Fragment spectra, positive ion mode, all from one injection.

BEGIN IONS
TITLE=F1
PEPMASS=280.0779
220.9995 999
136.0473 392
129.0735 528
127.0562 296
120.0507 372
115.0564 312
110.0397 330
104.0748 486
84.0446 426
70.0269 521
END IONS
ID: By mass alone: 84.0446 C4H6NO+. Retention time: 0.2 min.

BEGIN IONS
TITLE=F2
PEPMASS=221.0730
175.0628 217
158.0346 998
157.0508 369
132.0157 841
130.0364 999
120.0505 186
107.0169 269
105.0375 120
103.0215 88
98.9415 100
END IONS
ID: Not annotated. Retention time: 0.6 min.

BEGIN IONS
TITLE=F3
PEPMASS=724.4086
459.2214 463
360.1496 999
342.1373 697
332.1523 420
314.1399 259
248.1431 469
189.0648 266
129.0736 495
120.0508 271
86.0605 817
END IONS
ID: By mass alone: 86.0605 C4H8NO+. Retention time: 4.1 min.

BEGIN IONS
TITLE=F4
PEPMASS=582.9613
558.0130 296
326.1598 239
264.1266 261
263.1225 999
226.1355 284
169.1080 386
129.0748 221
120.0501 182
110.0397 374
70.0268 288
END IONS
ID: By mass alone: 169.1080 C7H13N4O+. Retention time: 4.3 min.

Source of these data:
Sample origin: Staphylococcus sp.
Acquired on: impact HD
Preparation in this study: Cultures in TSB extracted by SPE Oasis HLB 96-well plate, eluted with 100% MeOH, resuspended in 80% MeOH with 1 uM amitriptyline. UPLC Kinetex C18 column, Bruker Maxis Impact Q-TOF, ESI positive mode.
Medium: TSB
Setting: human skin isolate
Material: culture extract of skin isolate
Extract: SPE HLB, 100% MeOH elution
Data set: Human Skin Microbiome Isolates
Keywords: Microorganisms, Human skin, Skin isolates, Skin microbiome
